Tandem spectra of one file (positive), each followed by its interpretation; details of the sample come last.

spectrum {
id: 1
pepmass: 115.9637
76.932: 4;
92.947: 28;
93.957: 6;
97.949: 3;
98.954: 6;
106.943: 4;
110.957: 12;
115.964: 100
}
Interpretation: Reads as inorganic or metal-containing ion. RT = 8.2 min

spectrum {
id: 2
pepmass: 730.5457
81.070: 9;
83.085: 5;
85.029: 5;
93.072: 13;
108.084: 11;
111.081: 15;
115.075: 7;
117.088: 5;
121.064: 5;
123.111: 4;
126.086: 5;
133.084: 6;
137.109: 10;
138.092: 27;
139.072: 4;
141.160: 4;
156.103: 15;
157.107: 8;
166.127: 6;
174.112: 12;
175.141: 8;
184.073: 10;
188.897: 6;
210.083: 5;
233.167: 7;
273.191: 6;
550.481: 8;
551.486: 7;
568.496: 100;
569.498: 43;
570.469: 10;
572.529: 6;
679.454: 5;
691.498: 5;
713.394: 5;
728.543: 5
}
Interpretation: Low-mass fragments fit 138.092 C8H12NO+, 115.075 C6H11O2+, 111.081 C7H11O+, 83.085 C6H11+, 81.070 C6H9+. RT = 8.2 min

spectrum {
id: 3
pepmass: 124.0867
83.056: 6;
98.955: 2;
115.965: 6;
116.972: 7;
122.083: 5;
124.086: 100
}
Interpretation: Ion formula C6H10N3+; adduct and structure open. A better scan would help confirm this. RT = 8.2 min

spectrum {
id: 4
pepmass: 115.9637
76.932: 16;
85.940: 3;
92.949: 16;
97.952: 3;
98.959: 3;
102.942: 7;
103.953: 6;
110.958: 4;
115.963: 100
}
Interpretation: Reads as inorganic or metal-containing ion. RT = 8.2 min

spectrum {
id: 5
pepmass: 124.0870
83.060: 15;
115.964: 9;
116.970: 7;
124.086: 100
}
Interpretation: Ion formula C6H10N3+; adduct and structure open. A better scan would help confirm this. RT = 8.2 min

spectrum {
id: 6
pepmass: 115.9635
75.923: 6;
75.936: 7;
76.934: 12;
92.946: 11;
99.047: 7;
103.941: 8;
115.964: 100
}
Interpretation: Reads as inorganic or metal-containing ion. RT = 8.3 min

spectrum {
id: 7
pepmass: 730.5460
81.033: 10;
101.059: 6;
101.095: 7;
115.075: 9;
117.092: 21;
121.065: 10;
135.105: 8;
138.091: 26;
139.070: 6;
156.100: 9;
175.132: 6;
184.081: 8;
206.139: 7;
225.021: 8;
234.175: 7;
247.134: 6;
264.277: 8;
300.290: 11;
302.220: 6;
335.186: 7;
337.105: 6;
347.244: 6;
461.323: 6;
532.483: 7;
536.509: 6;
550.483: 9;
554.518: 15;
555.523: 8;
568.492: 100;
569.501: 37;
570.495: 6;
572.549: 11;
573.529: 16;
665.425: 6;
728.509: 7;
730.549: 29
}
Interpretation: Neutral losses: C6H10O5 to 568.492. Low-mass fragments fit 121.065 C8H9O+, 117.092 C6H13O2+. RT = 8.3 min

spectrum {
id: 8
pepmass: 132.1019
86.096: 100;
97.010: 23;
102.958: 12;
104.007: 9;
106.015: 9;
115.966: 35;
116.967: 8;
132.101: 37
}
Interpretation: Tentatively Leucine, CC(C)CC(N)C(=O)O or a related isomer (C6H13NO2, [M+H]+). Likely class: Carboxylic acids and derivatives. RT = 8.3 min.
Possible structures for C6H13NO2 [M+H]+ (probability): Leucine, CC(C)CC(N)C(=O)O (0.51); Isoleucine, CCC(C)C(N)C(=O)O (0.07); other (0.42)
Peak assignments: m/z 132.101 C6H14NO2+ (precursor); m/z 86.096 C5H12N+ loss of CH2O2

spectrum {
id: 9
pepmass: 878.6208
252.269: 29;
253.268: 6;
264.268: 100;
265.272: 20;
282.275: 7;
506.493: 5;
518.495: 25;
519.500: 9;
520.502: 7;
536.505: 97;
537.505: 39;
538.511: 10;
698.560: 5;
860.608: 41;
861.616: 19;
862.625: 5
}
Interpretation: Tentatively the lipid Hex2Cer 34:1;O3 (C46H87NO14, [M+H]+). RT = 8.3 min.
Peak assignments: m/z 861.616 C46H87NO13+•; m/z 860.608 C46H86NO13+ loss of H2O; m/z 698.560 C40H76NO8+; m/z 536.505 C34H66NO3+; m/z 518.495 C34H64NO2+; m/z 506.493 C33H64NO2+; m/z 264.268 C18H34N+; m/z 252.269 C17H34N+

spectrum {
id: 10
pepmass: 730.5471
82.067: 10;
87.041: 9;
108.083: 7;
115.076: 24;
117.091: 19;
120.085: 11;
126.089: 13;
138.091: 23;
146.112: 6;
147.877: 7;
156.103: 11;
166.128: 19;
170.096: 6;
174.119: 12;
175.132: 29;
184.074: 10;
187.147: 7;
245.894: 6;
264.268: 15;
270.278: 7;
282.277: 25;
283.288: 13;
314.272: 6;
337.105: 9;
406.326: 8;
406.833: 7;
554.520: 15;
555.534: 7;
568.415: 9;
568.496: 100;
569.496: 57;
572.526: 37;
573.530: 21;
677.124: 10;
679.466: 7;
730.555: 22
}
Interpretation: Neutral losses: C6H10O5 to 568.496. Low-mass fragments fit 170.096 C12H12N+, 138.091 C8H12NO+, 117.091 C6H13O2+, 115.076 C6H11O2+. RT = 8.3 min

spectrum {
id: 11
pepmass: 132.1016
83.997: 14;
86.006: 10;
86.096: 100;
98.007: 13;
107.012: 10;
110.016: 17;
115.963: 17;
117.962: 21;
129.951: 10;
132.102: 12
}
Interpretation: Likely formula C6H13NO2 ([M+H]+, ion C6H14NO2+). Likely class: Carboxylic acids and derivatives. RT = 8.3 min.
Possible structures for C6H13NO2 [M+H]+ (probability): Isoleucine, CCC(C)C(N)C(=O)O (0.17); Leucine, CC(C)CC(N)C(=O)O (0.03); other (0.80)
Peak assignments: m/z 132.102 C6H14NO2+ (precursor); m/z 86.096 C5H12N+ loss of CH2O2

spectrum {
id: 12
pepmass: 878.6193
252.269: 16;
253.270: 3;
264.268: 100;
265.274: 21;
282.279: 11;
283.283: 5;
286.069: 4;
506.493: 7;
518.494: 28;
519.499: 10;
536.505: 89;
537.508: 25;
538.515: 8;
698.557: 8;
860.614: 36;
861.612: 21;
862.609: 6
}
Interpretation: Tentatively the lipid Hex2Cer 34:1;O3 (C46H87NO14, [M+H]+). RT = 8.3 min.
Peak assignments: m/z 698.557 C40H76NO8+; m/z 536.505 C34H66NO3+; m/z 518.494 C34H64NO2+; m/z 506.493 C33H64NO2+; m/z 282.279 C18H36NO+; m/z 264.268 C18H34N+; m/z 252.269 C17H34N+

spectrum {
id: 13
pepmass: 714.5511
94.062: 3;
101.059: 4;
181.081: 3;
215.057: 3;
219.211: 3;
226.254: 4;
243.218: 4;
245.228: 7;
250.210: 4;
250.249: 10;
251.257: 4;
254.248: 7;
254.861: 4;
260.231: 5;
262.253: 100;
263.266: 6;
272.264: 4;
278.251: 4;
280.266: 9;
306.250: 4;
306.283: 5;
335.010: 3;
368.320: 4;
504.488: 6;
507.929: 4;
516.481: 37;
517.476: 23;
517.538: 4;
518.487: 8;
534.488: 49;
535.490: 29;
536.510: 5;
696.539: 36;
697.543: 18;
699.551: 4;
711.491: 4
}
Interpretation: Tentatively the lipid HexCer 34:2;O3 (C40H75NO9, [M+H]+). RT = 8.3 min.
Peak assignments: m/z 696.539 C40H74NO8+ loss of H2O; m/z 534.488 C34H64NO3+; m/z 517.476 C38H61+; m/z 262.253 C18H32N+; m/z 254.248 C16H32NO+

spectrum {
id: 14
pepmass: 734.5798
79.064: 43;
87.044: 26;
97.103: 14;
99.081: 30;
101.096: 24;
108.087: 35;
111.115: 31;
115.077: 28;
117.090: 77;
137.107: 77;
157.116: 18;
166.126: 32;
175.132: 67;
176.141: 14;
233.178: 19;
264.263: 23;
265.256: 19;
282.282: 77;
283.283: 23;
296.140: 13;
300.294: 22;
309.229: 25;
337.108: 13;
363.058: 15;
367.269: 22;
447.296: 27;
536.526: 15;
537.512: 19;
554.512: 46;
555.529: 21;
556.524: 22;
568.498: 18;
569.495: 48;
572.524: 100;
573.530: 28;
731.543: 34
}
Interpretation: Likely formula C40H79NO10 ([M+H]+, ion C40H80NO10+). RT = 8.3 min

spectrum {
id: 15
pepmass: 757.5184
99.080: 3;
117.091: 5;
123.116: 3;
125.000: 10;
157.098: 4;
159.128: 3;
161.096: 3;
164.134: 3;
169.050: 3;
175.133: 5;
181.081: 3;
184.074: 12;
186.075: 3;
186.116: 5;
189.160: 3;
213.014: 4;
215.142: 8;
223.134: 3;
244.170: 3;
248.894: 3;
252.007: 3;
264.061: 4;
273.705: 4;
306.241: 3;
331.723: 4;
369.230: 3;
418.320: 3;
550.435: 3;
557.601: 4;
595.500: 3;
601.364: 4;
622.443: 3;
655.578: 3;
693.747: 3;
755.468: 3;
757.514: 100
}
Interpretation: Low-mass fragments fit 123.116 C9H15+, 117.091 C6H13O2+. RT = 8.3 min

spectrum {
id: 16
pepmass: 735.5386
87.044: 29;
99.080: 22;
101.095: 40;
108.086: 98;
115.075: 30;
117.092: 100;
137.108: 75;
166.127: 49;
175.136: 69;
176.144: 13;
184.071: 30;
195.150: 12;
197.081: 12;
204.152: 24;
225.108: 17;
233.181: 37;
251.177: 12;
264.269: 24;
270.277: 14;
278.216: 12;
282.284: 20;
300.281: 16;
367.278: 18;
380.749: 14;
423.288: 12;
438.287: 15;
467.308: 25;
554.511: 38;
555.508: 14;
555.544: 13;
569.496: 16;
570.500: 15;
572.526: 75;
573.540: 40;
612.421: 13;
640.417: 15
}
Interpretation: Low-mass fragments fit 137.108 C8H13N2+, 99.080 C6H11O+, 87.044 C4H7O2+. RT = 8.3 min

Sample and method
Sample origin: Homo sapiens
Acquired on: maXis
Study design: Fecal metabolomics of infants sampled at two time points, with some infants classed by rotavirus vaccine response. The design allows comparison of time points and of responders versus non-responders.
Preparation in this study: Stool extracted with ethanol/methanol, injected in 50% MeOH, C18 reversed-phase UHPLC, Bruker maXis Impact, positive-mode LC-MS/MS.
Material: stool
Extract: ethanol extraction
Recent antibiotic use: <6 months
Project: CMI - UVA Fecal Metabolomics 10.11.2018
Keywords: CMI, GNPS, Fecal, Metabolomics
